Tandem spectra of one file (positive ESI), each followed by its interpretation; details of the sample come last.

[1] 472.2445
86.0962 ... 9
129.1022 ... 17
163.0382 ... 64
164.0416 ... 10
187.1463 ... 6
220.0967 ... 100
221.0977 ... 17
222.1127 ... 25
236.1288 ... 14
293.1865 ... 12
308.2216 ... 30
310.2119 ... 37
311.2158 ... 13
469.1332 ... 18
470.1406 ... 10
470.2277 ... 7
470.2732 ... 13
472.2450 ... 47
Tentatively O=C(C=Cc1ccc(O)c(O)c1)NCCCNCCCCNC(=O)CCc1ccc(O)c(O)c1 (C25H33N3O6, [M+H]+). Class: Phenols. Estimated probability 0.59. Elutes at 3.3 min.
Possible structures for C25H33N3O6 [M+H]+ (probability): 0.59 O=C(C=Cc1ccc(O)c(O)c1)NCCCNCCCCNC(=O)CCc1ccc(O)c(O)c1; 0.41 not listed
Fragment ions: 86.0962: C5H12N+; 129.1022: C6H13N2O+; 163.0382: C9H7O3+; 187.1463: C14H19+; 220.0967: C12H14NO3+; 222.1127: C12H16NO3+; 236.1288: C16H16N2+•; 293.1865: C16H25N2O3+ loss of C9H9NO3; 308.2216: C18H30NO3+ loss of C7H4N2O3; 310.2119: C16H28N3O3+ loss of C9H6O3; 472.2450: precursor

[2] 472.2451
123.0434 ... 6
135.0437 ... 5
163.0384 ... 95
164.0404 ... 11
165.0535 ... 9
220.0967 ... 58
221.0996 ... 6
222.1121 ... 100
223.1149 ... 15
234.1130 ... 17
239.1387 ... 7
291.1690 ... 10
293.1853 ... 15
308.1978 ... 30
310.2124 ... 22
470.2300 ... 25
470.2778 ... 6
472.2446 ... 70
Tentatively O=C(C=Cc1ccc(O)c(O)c1)NCCCCNCCCNC(=O)CCc1ccc(O)c(O)c1 (C25H33N3O6, [M+H]+). Estimated probability 0.67. Elutes at 3.3 min.
Possible structures for C25H33N3O6 [M+H]+ (probability): 0.67 O=C(C=Cc1ccc(O)c(O)c1)NCCCCNCCCNC(=O)CCc1ccc(O)c(O)c1; 0.33 not listed
Fragment ions: 123.0434: C7H7O2+; 135.0437: C8H7O2+; 163.0384: C9H7O3+; 165.0535: C9H9O3+; 220.0967: C12H14NO3+; 222.1121: C12H16NO3+; 234.1130: C16H14N2+•; 239.1387: C12H19N2O3+; 291.1690: C16H23N2O3+ loss of C9H11NO3; 293.1853: C16H25N2O3+ loss of C9H9NO3; 308.1978: C18H28O4+•; 310.2124: C16H28N3O3+ loss of C9H6O3; 472.2446: precursor

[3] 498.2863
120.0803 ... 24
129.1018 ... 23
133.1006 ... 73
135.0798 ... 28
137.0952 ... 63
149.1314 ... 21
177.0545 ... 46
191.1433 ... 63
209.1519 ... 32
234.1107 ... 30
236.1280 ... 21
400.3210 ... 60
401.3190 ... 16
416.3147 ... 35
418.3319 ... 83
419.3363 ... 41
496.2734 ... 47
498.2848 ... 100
Small ions: 149.1314 C11H17+, 133.1006 C10H13+, 129.1018 C6H13N2O+, 120.0803 C8H10N+. Commonly read as 120.0803 (phenylalanine immonium), though other structures fit. Ranked ion formulas (unconfirmed): C26H44NO6S+, score 0.36. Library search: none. Elutes at 3.9 min.

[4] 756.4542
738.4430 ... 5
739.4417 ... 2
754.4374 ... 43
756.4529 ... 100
Neutral losses: H2O to 738.4430. Ranked ion formulas (unconfirmed): C39H66NO13+, score 0.56. If right, neutral C39H65NO13, [M+H]+. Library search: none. Elutes at 3.9 min.

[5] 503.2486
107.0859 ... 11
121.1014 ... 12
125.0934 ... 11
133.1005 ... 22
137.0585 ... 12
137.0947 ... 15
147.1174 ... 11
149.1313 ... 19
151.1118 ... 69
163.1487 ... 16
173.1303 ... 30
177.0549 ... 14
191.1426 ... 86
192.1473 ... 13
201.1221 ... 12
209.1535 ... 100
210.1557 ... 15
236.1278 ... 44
Small ions: 151.1118 C10H15O+, 149.1313 C11H17+, 133.1005 C10H13+, 121.1014 C9H13+, 107.0859 C8H11+. Formula: undetermined. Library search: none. Elutes at 3.9 min.

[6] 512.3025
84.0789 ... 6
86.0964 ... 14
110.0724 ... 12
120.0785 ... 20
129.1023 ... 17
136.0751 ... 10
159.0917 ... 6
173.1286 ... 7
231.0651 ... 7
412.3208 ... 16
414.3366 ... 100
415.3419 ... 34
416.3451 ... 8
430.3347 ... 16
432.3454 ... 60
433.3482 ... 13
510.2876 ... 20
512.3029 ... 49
Likely formula C27H45NO6S ([M+H]+, ion C27H46NO6S+). Class: Steroids and steroid derivatives. Estimated probability 0.77. Elutes at 3.9 min.
Fragment ions: 86.0964: C5H12N+; 136.0751: C8H10NO+; 231.0651: C13H11O4+; 414.3366: C27H44NO2+ loss of H2O4S; 432.3454: C27H46NO3+ loss of SO3; 512.3029: precursor

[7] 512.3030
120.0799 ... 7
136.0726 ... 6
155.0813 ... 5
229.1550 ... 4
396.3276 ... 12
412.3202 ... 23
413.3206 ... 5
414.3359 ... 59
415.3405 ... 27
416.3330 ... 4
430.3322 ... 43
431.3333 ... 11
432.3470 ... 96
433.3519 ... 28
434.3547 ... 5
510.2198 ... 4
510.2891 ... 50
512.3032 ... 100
Likely formula C27H45NO6S ([M+H]+, ion C27H46NO6S+). Class: Steroids and steroid derivatives. Estimated probability 0.80. Elutes at 4.2 min.
Fragment ions: 120.0799: C8H10N+; 396.3276: C24H46NOS+ loss of C3O5; 412.3202: C27H42NO2+ loss of H4O4S; 414.3359: C27H44NO2+ loss of H2O4S; 430.3322: C27H44NO3+ loss of H2O3S; 432.3470: C27H46NO3+ loss of SO3; 512.3032: precursor

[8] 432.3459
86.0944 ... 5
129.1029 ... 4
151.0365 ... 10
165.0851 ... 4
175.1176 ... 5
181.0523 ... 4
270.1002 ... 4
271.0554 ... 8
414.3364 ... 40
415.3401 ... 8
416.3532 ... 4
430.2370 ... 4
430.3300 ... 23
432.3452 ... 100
Tentative composition C27H46NO3+. Possibly formed in the source. Elutes at 4.2 min.

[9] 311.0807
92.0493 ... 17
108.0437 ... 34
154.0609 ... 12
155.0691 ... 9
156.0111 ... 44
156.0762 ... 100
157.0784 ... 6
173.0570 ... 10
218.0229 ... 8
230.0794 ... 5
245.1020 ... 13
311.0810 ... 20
Likely Sulfadimethoxine, COc1cc(NS(=O)(=O)c2ccc(N)cc2)nc(OC)n1 (C12H14N4O4S, [M+H]+). Class: Benzene and substituted derivatives. Estimated probability 0.79. Elutes at 4.3 min.
Possible structures for C12H14N4O4S [M+H]+ (probability): 0.79 Sulfadimethoxine, COc1cc(NS(=O)(=O)c2ccc(N)cc2)nc(OC)n1; 0.09 sulphamoprine, COc1cc(OC)nc(NS(=O)(=O)c2ccc(N)cc2)n1; 0.05 Sulfadoxine, COc1ncnc(NS(=O)(=O)c2ccc(N)cc2)c1OC; 0.07 not listed
Fragment ions: 92.0493: C6H6N+ from *c1ccc(N)cc1; 108.0437: C6H6NO+; 154.0609: C6H8N3O2+ from *Nc1cc(OC)nc(OC)n1; 155.0691: C8H11O3+ loss of C4H4N4OS; 156.0111: C6H6NO2S+ from *S(=O)(=O)c1ccc(N)cc1; 156.0762: C6H10N3O2+ from *Nc1cc(OC)nc(OC)n1; 173.0570: C9H7N3O+•; 218.0229: C6H8N3O4S+ from *S(=O)(=O)Nc1cc(OC)nc(OC)n1; 245.1020: C12H13N4O2+ loss of H2O2S; 311.0810: precursor

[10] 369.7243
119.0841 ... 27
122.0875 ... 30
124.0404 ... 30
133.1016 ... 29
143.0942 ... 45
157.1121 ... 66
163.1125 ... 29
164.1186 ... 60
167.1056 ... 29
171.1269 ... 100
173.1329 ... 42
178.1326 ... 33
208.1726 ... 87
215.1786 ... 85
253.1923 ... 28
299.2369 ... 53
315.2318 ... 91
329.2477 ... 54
Small ions: 133.1016 C10H13+. Formula: undetermined. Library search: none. Elutes at 4.4 min.

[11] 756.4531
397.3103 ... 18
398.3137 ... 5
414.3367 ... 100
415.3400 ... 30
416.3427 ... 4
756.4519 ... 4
Likely formula C39H65NO13 ([M+H]+, ion C39H66NO13+). Class: Steroids and steroid derivatives. Estimated probability 0.85. Elutes at 4.4 min.
Fragment ions: 397.3103: C27H41O2+; 414.3367: C27H44NO2+; 756.4519: precursor

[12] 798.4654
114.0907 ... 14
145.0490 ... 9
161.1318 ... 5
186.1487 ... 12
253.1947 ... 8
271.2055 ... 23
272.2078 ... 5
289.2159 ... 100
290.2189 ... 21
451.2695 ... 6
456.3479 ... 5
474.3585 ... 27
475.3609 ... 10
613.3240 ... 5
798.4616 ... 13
Likely formula C41H67NO14 ([M+H]+, ion C41H68NO14+). Class: Steroids and steroid derivatives. Estimated probability 0.77. Elutes at 4.6 min.
Fragment ions: 114.0907: C6H12NO+; 145.0490: C6H9O4+; 161.1318: C12H17+; 186.1487: C10H20NO2+; 253.1947: C19H25+; 271.2055: C19H27O+; 289.2159: C19H29O2+; 451.2695: C25H39O7+; 456.3479: C29H46NO3+; 474.3585: C29H48NO4+; 798.4616: precursor

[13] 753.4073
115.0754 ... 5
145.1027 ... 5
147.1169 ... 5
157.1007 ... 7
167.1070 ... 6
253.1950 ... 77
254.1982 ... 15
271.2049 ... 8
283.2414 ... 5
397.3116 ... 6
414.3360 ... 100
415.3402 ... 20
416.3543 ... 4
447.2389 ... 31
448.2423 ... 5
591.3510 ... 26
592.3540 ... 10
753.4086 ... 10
Likely formula C39H60O14 ([M+H]+, ion C39H61O14+). Elutes at 4.8 min.

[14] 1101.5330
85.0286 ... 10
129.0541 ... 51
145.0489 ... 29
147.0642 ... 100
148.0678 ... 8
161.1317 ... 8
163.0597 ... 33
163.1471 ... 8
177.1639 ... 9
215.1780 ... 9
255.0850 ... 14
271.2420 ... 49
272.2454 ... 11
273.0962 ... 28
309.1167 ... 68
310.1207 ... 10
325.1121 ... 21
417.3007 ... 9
Tentatively C=CC(C)(CCC=C(C)CCC=C(C)CCC=C(C)COC1OC(COC2OC(C)C(O)C(O)C2O)C(O)C(O)C1OC1OC(CO)C(O)C(O)C1O)OC1OC(CO)C(OC2OC(CO)C(O)C(O)C2O)C(O)C1O or a related isomer (C50H84O26, [M+H]+). Class: Prenol lipids. Estimated probability 0.53. Elutes at 4.8 min.
Possible structures for C50H84O26 [M+H]+ (probability): 0.20 C=CC(C)(CCC=C(C)CCC=C(C)CCC=C(C)COC1OC(COC2OC(C)C(O)C(O)C2O)C(O)C(O)C1OC1OC(CO)C(O)C(O)C1O)OC1OC(CO)C(O)C(O)C1OC1OC(CO)C(O)C(O)C1O; 0.17 Capsianoside III, C=CC(C)(CCC=C(C)CCC=C(C)CCC=C(C)COC1OC(CO)C(O)C(O)C1OC1OC(COC2OC(C)C(O)C(O)C2O)C(O)C(O)C1O)OC1OC(CO)C(O)C(O)C1OC1OC(CO)C(O)C(O)C1O; 0.05 C=CC(C)(CCC=C(C)CCC=C(C)CCC=C(C)COC1OC(COC2OC(C)C(O)C(O)C2O)C(O)C(O)C1OC1OC(CO)C(O)C(O)C1O)OC1OC(CO)C(OC2OC(CO)C(O)C(O)C2O)C(O)C1O; 0.04 C=CC(C)(CCC=C(C)CCC=C(C)C(O)CC=C(C)COC1OC(COC2OC(C)C(O)C(O)C2O)C(OC2OC(C)C(O)C(O)C2O)C(O)C1O)OC1OC(CO)C(O)C(O)C1OC1OC(CO)C(O)C(O)C1O; 0.54 not listed
Fragment ions: 85.0286: C4H5O2+; 129.0541: C6H9O3+; 145.0489: C6H9O4+; 147.0642: C6H11O4+; 161.1317: C12H17+; 163.0597: C6H11O5+; 163.1471: C12H19+; 177.1639: C13H21+; 215.1780: C16H23+; 255.0850: C12H15O6+; 271.2420: C20H31+; 273.0962: C12H17O7+; 309.1167: C12H21O9+; 325.1121: C12H21O10+; 417.3007: C26H41O4+

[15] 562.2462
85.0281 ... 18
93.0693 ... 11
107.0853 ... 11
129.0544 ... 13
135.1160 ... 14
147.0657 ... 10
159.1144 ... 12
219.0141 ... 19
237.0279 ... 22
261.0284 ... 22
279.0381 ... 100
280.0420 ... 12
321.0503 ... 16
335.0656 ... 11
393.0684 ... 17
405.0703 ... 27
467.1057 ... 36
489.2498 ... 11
Small ions: 135.1160 C10H15+, 129.0544 C6H9O3+, 107.0853 C8H11+, 93.0693 C7H9+, 85.0281 C4H5O2+. Formula: undetermined. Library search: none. Elutes at 5.0 min.

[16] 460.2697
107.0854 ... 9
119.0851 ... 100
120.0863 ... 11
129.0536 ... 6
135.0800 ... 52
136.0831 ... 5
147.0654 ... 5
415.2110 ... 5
Ranked ion formulas (unconfirmed): C26H38NO6+, score 0.58. Under C26H38NO6+: fragment formulas: 415.2110 C24H31O6+, 147.0654 C6H11O4+, 135.0800 C9H11O+, 129.0536 C6H9O3+, 119.0851 C9H11+, 107.0854 C8H11+. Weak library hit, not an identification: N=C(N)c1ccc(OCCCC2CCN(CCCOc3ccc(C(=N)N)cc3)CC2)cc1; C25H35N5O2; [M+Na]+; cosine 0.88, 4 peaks. Elutes at 6.3 min.

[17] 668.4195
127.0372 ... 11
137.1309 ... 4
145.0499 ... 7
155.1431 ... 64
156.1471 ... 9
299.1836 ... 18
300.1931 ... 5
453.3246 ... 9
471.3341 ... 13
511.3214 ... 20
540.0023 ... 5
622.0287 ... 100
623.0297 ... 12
Likely formula C32H58O13 ([M+NH4]+, ion C32H62NO13+). Some main peaks are unassigned, so the spectrum may be mixed. Elutes at 7.7 min.

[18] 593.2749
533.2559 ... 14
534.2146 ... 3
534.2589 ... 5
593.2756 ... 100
Tentative composition C35H37N4O5+. Elutes at 8.8 min.

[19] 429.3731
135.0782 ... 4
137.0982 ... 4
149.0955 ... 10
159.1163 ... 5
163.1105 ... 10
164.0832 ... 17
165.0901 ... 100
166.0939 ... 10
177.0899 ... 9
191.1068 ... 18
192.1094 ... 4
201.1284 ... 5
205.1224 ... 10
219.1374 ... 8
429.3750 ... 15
Likely formula C29H48O2 ([M+H]+, ion C29H49O2+). Class: Prenol lipids. Estimated probability 0.73. Elutes at 10.4 min.
Possible structures for C29H48O2 [M+H]+ (probability): 0.30 C=C(C)CCCC(C)CCCC(C)CCCC1(C)CCc2c(C)c(O)c(C)c(C)c2O1; 0.03 C=C(C)C(CCC(C)CCCC(C)C)CCC1(C)CCc2c(C)c(O)c(C)c(C)c2O1; 0.67 not listed
Fragment ions: 149.0955: C10H13O+; 159.1163: C12H15+; 163.1105: C11H15O+; 164.0832: C10H12O2+•; 165.0901: C10H13O2+; 177.0899: C11H13O2+; 191.1068: C12H15O2+; 205.1224: C13H17O2+; 219.1374: C14H19O2+; 429.3750: precursor

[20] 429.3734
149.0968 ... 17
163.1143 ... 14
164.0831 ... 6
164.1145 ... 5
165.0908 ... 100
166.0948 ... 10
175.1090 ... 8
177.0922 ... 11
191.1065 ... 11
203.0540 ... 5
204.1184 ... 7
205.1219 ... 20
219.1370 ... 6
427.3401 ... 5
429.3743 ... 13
Likely formula C29H48O2 ([M+H]+, ion C29H49O2+). Class: Prenol lipids. This scan alone may not settle the call. Estimated probability 0.78. Elutes at 11.0 min.
Possible structures for C29H48O2 [M+H]+ (probability): 0.17 Cc1c(C)c2c(c(C)c1O)CCC(C)(C=CCC(C)CCCC(C)CCCC(C)C)O2; 0.05 Cc1c(C)c2c(c(C)c1O)CCC(C)(CCCC(C)CCCC(C)CCC1CC1C)O2; 0.04 C=C(C)C(CCC(C)CCCC(C)C)CCC1(C)CCc2c(C)c(O)c(C)c(C)c2O1; 0.03 CCCCCCCCCCCCCC=CCC1(C)CCc2c(C)c(O)c(C)c(C)c2O1; 0.71 not listed
Fragment ions: 165.0908: C10H13O2+; 191.1065: C12H15O2+; 205.1219: C13H17O2+; 219.1370: C14H19O2+; 429.3743: precursor

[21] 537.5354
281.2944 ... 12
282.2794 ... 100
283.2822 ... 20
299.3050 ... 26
Tentatively N-[2-(hexadecanoylamino)ethyl]hexadecanamide, CCCCCCCCCCCCCCCC(=O)NCCNC(=O)CCCCCCCCCCCCCCC or a related isomer (C34H68N2O2, [M+H]+). Class: Fatty Acyls. Estimated probability 0.68. Elutes at 11.9 min.
Possible structures for C34H68N2O2 [M+H]+ (probability): 0.68 N-[2-(hexadecanoylamino)ethyl]hexadecanamide, CCCCCCCCCCCCCCCC(=O)NCCNC(=O)CCCCCCCCCCCCCCC; 0.32 not listed
Fragment ions: 281.2944: C18H37N2+; 282.2794: C18H36NO+; 299.3050: C18H39N2O+

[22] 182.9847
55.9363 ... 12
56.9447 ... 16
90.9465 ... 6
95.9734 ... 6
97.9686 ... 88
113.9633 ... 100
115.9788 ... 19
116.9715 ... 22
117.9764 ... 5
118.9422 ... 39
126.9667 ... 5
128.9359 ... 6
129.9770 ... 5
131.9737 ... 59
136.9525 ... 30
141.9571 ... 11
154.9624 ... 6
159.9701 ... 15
Reads as inorganic or metal-containing ion. Estimated probability 0.80. Elutes at 13.4 min.

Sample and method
Source given for the study: food metagenome
Mass spectrometer: maXis
Material: food and beverage
Extract: ethanol
Method: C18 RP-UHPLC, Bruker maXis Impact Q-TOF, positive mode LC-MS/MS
Data set: Global Foodomics dataset 3500
Keywords: food
Repository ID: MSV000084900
